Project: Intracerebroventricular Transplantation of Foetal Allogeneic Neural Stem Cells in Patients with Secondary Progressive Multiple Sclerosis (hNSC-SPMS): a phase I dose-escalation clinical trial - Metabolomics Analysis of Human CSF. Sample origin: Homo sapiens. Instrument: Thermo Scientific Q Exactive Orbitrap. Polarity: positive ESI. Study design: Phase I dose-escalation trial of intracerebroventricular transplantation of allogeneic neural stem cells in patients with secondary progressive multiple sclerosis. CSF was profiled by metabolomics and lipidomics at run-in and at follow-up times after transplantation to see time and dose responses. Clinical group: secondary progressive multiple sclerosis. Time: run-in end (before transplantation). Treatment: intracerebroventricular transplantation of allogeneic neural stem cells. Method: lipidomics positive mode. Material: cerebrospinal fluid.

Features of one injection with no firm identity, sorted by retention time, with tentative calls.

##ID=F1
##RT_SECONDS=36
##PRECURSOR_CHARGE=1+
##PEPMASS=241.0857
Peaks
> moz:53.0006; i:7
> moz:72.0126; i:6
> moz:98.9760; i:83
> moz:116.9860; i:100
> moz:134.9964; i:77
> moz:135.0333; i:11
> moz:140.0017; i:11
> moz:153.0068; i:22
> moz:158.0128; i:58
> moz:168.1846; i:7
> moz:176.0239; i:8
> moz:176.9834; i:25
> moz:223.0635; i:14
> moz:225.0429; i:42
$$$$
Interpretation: Probably not a sample metabolite as such: calcium adduct ion, CaC9H17N2O3+. Confidence 0.76. The spectrum may be mixed.

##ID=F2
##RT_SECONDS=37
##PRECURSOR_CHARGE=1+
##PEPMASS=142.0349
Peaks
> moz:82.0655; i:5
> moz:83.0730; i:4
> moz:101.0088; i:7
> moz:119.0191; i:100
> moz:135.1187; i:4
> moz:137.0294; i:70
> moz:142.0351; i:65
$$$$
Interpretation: Probably not a sample metabolite as such: magnesium adduct ion, MgC4H8NO3+. Confidence 0.95.

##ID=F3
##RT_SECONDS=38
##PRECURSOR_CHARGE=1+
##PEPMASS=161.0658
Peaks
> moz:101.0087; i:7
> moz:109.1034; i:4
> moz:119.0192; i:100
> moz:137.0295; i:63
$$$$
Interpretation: Probably not a sample metabolite as such: magnesium adduct ion, MgC5H13O4+. Confidence 0.81.

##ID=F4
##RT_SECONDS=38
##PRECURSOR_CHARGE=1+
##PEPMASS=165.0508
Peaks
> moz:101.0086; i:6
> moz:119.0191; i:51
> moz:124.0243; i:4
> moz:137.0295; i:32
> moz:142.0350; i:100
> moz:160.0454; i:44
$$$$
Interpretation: Probably not a sample metabolite as such: magnesium adduct ion, MgC6H9N2O2+. Confidence 0.94.

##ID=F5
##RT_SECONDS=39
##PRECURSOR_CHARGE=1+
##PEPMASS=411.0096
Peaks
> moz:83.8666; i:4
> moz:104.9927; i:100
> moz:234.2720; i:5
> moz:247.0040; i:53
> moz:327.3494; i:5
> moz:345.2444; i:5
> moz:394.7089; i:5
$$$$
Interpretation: Formula candidates: C10H13N4O10P2+, score 0.27. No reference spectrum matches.

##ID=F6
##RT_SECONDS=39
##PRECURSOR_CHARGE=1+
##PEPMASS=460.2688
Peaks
> moz:50.9886; i:11
> moz:119.0858; i:100; annotation:C9H11+
> moz:135.0805; i:17; annotation:C9H11O+
> moz:356.0872; i:13
$$$$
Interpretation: Tentative composition C26H38NO6+. A better scan would help confirm this. Confidence 0.80.

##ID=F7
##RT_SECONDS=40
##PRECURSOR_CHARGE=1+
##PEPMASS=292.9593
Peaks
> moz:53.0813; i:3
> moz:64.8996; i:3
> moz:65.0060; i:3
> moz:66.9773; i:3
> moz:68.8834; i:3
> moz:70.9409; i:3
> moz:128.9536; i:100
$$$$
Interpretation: Reads as inorganic or metal-containing ion. Confidence 0.65.

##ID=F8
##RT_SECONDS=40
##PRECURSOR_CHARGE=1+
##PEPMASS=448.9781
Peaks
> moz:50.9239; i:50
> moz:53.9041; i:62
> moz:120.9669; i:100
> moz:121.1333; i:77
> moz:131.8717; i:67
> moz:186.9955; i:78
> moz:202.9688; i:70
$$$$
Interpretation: Reads as inorganic or metal-containing ion. Confidence 0.65.

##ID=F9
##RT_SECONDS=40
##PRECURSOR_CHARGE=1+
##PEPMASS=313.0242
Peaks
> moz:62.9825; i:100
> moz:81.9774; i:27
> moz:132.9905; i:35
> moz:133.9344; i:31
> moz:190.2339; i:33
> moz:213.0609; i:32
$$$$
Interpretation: Reads as inorganic or metal-containing ion. A better scan would help confirm this. Confidence 0.78.

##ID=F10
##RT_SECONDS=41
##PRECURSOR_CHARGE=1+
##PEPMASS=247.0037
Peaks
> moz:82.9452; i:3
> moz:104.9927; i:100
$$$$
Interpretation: Formula candidates: C5H12O7PS+, score 0.16. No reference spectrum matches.

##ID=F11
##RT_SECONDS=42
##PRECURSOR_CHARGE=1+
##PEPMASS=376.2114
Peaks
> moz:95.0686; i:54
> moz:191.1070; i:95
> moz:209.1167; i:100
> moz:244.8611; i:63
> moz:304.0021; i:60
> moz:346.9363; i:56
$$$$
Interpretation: Likely Bisphenol A (2,3-dihydroxypropyl) glycidyl ether, CC(C)(c1ccc(OCC(O)CO)cc1)c1ccc(OCC2CO2)cc1 (C21H26O5, [M+NH4]+). Some main peaks are unassigned, so the spectrum may be mixed.

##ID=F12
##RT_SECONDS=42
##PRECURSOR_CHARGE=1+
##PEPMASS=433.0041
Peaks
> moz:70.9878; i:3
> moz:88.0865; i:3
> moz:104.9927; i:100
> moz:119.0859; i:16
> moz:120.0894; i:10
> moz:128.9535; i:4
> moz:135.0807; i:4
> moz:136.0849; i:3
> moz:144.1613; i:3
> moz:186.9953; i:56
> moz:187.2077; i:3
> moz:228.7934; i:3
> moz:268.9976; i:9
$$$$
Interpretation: Probably not a sample metabolite as such: salt cluster ion, C10H15O10Na6+. Confidence 0.87.

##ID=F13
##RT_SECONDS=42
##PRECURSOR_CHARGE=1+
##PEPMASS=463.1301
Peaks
> moz:65.9177; i:17
> moz:73.0475; i:21
> moz:91.0578; i:100; annotation:C4H11S+
> moz:92.9951; i:17; annotation:C3F3+
> moz:159.9485; i:18
> moz:167.0553; i:37
> moz:223.0638; i:61
> moz:225.0425; i:56
> moz:299.0608; i:93
> moz:318.0187; i:22; annotation:C16H7F3NOS+
> moz:359.0290; i:29; annotation:C17H9F2N2O3S+
> moz:410.8783; i:18
$$$$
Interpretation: Tentative composition C23H22F3N2O3S+. Confidence 0.90.

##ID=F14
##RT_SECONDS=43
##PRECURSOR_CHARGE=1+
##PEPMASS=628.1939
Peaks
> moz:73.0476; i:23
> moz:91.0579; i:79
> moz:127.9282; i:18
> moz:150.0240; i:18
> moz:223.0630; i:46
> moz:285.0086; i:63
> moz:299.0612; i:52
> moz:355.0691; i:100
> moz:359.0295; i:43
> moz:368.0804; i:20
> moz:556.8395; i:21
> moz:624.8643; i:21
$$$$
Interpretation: Reads as siloxane background ion. Confidence 0.95.

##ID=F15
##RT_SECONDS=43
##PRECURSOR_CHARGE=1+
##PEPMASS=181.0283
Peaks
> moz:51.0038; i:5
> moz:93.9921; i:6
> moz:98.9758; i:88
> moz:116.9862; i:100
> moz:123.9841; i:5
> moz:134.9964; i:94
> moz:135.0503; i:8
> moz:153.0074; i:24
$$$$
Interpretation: Probably not a sample metabolite as such: calcium adduct ion, CaC6H9N2O2+. Confidence 0.89.

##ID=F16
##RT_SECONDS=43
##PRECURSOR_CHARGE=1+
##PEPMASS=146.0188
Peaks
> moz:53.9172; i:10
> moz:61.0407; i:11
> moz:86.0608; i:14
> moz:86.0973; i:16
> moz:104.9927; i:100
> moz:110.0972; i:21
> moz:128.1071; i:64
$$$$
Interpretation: Probably not a sample metabolite as such: salt cluster ion, C4H6NO2Na2+. A better scan would help confirm this. Confidence 0.95.

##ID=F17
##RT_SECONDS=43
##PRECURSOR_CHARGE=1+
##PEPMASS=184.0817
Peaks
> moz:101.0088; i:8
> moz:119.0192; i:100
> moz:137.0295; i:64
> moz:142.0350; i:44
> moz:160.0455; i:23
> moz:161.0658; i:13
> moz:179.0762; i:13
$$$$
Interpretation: Probably not a sample metabolite as such: magnesium adduct ion, MgC7H14NO3+. Confidence 0.67.

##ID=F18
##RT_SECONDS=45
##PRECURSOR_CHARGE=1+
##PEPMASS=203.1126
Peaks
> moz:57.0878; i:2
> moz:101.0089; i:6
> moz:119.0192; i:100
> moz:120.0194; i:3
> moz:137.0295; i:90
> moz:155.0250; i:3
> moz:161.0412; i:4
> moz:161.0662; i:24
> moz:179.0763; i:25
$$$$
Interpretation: Probably not a sample metabolite as such: magnesium adduct ion, MgC8H19O4+. Confidence 0.80.

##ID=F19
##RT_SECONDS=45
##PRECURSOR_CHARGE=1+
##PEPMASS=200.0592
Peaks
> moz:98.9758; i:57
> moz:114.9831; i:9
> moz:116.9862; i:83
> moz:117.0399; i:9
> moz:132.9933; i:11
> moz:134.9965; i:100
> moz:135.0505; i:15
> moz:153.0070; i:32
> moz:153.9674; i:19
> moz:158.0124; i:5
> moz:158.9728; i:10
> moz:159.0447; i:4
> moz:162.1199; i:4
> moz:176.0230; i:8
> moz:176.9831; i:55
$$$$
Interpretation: Probably not a sample metabolite as such: calcium adduct ion, CaC8H13N2Na+. Confidence 0.68.
